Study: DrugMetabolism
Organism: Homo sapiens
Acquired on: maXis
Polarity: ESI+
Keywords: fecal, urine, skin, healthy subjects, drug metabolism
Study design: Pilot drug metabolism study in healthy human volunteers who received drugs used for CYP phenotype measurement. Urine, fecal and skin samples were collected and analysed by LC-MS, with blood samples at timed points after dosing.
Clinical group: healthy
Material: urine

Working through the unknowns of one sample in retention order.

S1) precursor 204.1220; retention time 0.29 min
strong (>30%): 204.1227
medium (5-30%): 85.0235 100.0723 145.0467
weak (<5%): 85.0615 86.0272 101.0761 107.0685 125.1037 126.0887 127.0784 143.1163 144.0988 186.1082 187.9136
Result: Ion formula C9H18NO4+; adduct and structure open.

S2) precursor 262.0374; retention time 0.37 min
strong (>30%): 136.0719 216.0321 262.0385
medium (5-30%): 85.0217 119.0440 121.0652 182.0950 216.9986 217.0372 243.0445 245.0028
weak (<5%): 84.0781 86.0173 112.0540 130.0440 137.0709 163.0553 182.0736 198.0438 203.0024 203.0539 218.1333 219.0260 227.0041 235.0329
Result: [M+H]+ of C9H11NO6S; best candidate, uncertain: tyrosine O-sulfate, NC(Cc1ccc(OS(=O)(=O)O)cc1)C(=O)O. Class: Carboxylic acids and derivatives. This scan alone may not settle the call.
Peaks:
  121.0652: C8H9O+
  216.0321: C8H10NO4S+ loss of CH2O2
  262.0385: C9H12NO6S+ precursor
Structure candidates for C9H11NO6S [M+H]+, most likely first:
  tyrosine O-sulfate, NC(Cc1ccc(OS(=O)(=O)O)cc1)C(=O)O, p=68%
  not listed, p=32%

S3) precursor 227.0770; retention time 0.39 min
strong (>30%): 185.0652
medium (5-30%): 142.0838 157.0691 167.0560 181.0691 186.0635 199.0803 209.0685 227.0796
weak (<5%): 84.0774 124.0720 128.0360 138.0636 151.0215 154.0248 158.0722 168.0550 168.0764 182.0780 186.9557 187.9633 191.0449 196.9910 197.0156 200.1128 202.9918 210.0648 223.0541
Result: [M+H]+ of C8H10N4O4, probably 5-Acetylamino-6-formylamino-3-methyluracil, CC(=O)Nc1c(NC=O)[nH]c(=O)n(C)c1=O. Class: Organonitrogen compounds.
Peaks:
  167.0560: C6H7N4O2+ loss of C2H4O2
  185.0652: C6H9N4O3+ loss of C2H2O
  199.0803: C7H11N4O3+ loss of CO
Structure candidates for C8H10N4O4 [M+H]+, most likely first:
  5-Acetylamino-6-formylamino-3-methyluracil, CC(=O)Nc1c(NC=O)[nH]c(=O)n(C)c1=O, p=79%
  not listed, p=21%

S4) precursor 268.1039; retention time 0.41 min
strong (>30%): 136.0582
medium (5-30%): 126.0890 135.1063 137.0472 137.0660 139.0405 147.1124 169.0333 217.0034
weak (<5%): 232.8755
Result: [M+H]+ of C10H13N5O4; best candidate, uncertain: Adenosine, Nc1ncnc2c1ncn2C1OC(CO)C(O)C1O.
Peaks:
  169.0333: C5H5N4O3+ loss of C5H9NO
Structure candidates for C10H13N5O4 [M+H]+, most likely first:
  Adenosine, Nc1ncnc2c1ncn2C1OC(CO)C(O)C1O, p=51%
  5-[(6-aminopurin-9-yl)methyl]oxolane-2,3,4-triol, Nc1ncnc2c1ncn2CC1OC(O)C(O)C1O, p=4%
  not listed, p=45%

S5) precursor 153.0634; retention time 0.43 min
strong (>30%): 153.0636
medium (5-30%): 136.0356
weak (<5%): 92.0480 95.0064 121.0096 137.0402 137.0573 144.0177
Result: Best ion formula, uncertain: C5H10N2NaO2+. This scan alone may not settle the call.
Peaks:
  136.0356: C5H7NNaO2+ loss of NH3
  153.0636: C5H10N2NaO2+ precursor

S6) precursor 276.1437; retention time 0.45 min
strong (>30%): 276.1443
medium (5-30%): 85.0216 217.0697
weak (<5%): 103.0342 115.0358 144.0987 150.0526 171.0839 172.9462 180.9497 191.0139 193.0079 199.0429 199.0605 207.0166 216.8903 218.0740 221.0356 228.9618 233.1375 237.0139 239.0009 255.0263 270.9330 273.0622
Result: Best ion formula, uncertain: C12H22NO6+. This scan alone may not settle the call.

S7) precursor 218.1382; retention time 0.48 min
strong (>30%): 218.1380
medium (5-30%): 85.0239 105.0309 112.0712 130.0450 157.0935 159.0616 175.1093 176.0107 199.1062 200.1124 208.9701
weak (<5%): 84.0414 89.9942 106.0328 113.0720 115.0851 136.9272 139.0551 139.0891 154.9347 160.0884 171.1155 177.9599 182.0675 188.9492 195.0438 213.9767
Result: Ion formula C10H20NO4+; adduct and structure open. This scan alone may not settle the call.

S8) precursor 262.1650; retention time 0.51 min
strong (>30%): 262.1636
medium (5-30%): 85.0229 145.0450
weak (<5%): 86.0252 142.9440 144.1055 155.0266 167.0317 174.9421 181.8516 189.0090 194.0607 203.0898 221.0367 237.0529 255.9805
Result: Best ion formula, uncertain: C12H24NO5+. This scan alone may not settle the call.

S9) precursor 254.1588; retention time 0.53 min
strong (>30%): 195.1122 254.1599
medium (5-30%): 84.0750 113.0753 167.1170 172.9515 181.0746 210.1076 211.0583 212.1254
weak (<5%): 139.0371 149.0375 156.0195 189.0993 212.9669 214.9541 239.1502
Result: Ion formula C11H20N5O2+; adduct and structure open. This scan alone may not settle the call.

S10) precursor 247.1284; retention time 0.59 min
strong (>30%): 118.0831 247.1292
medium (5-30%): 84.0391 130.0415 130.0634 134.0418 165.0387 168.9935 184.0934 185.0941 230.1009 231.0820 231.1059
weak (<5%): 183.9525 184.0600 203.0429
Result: Ion formula C10H19N2O5+; adduct and structure open.

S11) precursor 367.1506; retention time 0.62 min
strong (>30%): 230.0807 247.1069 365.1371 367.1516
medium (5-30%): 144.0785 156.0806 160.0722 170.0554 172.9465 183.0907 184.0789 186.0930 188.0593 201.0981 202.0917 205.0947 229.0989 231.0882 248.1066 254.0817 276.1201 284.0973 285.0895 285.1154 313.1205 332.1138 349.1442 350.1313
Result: Best ion formula, uncertain: C17H23N2O7+.
Peaks:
  144.0785: C10H10N+
  156.0806: C11H10N+
  183.0907: C12H11N2+
  184.0789: C5H14NO6+
  205.0947: C11H13N2O2+
  230.0807: C13H12NO3+
  247.1069: C13H15N2O3+
  254.0817: C15H12NO3+
  276.1201: C15H18NO4+ loss of C2H5NO3
  332.1138: C17H18NO6+ loss of H2O + NH3
  367.1516: C17H23N2O7+ precursor

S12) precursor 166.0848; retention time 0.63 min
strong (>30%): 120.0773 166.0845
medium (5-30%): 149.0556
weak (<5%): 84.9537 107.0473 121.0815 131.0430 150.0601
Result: Ranked ion formulas (unconfirmed): C7H13NNaO2+, score 0.10.

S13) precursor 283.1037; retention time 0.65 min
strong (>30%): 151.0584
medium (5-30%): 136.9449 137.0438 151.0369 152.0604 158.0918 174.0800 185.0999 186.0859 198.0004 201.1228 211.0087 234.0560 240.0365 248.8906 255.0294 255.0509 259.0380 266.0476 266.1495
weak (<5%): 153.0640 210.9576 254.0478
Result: Ion formula C11H15N4O5+; adduct and structure open. This scan alone may not settle the call.
Peaks:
  151.0584: C5H11O5+
  158.0918: C6H12N3O2+
  186.0859: C7H12N3O3+ loss of C4H3NO2

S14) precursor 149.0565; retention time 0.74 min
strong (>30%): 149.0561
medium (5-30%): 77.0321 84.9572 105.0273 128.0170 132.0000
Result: Best ion formula, uncertain: C7H10NaO2+. This scan alone may not settle the call.

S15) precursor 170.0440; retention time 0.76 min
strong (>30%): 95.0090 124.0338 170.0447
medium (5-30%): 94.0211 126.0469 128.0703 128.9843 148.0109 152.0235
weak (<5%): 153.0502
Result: Best ion formula, uncertain: C7H8NO4+. This scan alone may not settle the call. Much of the strong signal is not assigned to this ion.
